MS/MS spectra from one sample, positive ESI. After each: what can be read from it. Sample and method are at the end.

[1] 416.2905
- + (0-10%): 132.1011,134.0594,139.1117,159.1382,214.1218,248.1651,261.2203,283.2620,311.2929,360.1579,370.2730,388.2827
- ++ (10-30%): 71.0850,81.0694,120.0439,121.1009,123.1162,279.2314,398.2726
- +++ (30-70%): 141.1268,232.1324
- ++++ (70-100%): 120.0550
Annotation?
Ion C24H38N3O3+, likely [M+H]+ of C24H37N3O3; structure open. Confidence 0.75. Retention time: 580 s.
Peaks: 71.0850: C5H11+ | 81.0694: C6H9+ | 120.0439: C7H6NO+ | 120.0550: C6H6N3+ | 121.1009: C9H13+ | 123.1162: C9H15+ | 132.1011: C6H14NO2+ | 134.0594: C8H8NO+ | 139.1117: C9H15O+ | 141.1268: C9H17O+ | 159.1382: C9H19O2+ | 214.1218: C14H16NO+ | 232.1324: C14H18NO2+ | 261.2203: C18H29O+ | 279.2314: C18H31O2+ | 283.2620: C18H35O2+

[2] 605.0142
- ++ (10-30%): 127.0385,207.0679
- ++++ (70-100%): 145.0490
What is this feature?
Small ions: 145.0490 C6H9O4+, 127.0385 C6H7O3+. Formula: undetermined. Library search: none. Retention time: 407 s.

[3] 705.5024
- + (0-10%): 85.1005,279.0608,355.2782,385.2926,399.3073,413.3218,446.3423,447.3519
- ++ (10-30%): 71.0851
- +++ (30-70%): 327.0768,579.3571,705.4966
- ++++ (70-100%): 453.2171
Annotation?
Best ion formula, uncertain: C45H70O4P+. A better scan would help confirm this. Confidence 0.56. Retention time: 752 s.
Peaks: 71.0851: C5H11+ | 85.1005: C6H13+ | 327.0768: C18H16O4P+ | 453.2171: C27H34O4P+ | 579.3571: C36H52O4P+ | 705.4966: C45H70O4P+ (precursor)

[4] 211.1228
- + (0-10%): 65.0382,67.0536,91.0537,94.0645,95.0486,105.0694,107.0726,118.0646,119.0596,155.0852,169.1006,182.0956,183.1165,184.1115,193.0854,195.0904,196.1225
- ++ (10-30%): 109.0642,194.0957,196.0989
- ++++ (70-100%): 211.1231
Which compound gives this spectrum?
Ion C14H15N2+, likely [M+H]+ of C14H14N2; structure open. Confidence 0.89. Retention time: 614 s.
Peaks: 65.0382: C5H5+ | 67.0536: C5H7+ | 91.0537: C7H7+ | 94.0645: C6H8N+ | 105.0694: C8H9+ | 118.0646: C8H8N+ (C6H7N lost) | 119.0596: C7H7N2+ (C7H8 lost) | 155.0852: C12H11+ (C2H4N2 lost) | 169.1006: C13H13+ (CH2N2 lost) | 182.0956: C13H12N+ (CH3N lost) | 194.0957: C14H12N+ (NH3 lost) | 196.0989: C13H12N2+• | 211.1231: C14H15N2+ (precursor)

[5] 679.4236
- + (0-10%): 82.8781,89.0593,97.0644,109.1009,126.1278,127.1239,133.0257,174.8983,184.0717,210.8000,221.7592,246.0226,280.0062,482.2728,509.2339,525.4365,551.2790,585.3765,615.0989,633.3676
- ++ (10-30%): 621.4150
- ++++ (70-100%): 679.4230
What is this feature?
Small ions: 126.1278 C8H16N+, 109.1009 C8H13+, 97.0644 C6H9O+, 89.0593 C4H9O2+. Formula: undetermined. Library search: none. Retention time: 504 s.

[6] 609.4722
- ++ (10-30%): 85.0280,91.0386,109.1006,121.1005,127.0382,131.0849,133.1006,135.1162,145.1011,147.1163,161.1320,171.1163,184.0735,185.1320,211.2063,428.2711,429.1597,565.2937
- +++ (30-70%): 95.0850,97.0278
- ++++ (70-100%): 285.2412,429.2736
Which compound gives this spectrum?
Best ion formula, uncertain: C36H65O7+. This ion alone may not settle the call. Confidence 0.69. Retention time: 503 s.
Peaks: 85.0280: C4H5O2+ | 91.0386: C3H7O3+ | 95.0850: C7H11+ | 97.0278: C5H5O2+ | 109.1006: C8H13+ | 121.1005: C9H13+ | 127.0382: C6H7O3+ | 131.0849: C10H11+ | 133.1006: C10H13+ | 135.1162: C10H15+ | 145.1011: C11H13+ | 147.1163: C11H15+ | 161.1320: C12H17+ | 171.1163: C13H15+ | 185.1320: C14H17+ | 285.2412: C17H33O3+

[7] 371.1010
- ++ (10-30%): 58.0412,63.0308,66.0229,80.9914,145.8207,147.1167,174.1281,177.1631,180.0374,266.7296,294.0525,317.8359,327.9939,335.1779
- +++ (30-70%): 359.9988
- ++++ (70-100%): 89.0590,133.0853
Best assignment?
Small ions: 147.1167 C11H15+, 133.0853 C6H13O3+, 89.0590 C4H9O2+. Possible markers: 133.0853 (polyethylene glycol unit), 89.0590 (polyethylene glycol unit). Formula: undetermined. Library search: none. Retention time: 694 s.

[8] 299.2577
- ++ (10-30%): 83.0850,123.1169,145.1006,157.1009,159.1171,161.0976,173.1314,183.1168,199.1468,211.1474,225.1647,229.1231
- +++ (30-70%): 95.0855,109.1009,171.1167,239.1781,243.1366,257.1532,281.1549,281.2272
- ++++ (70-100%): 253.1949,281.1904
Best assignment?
Best ion formula, uncertain: C18H35O3+. Retention time: 601 s.

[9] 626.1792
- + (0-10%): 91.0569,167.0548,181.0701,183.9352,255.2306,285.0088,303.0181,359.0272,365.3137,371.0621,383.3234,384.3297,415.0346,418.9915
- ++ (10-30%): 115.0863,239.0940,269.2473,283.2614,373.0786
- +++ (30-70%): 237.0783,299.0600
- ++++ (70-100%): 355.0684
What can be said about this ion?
Likely siloxane background ion. Confidence 0.95. Retention time: 765 s.

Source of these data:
Source given for the study: environmental samples
Instrument: LTQ Orbitrap Elite
Material: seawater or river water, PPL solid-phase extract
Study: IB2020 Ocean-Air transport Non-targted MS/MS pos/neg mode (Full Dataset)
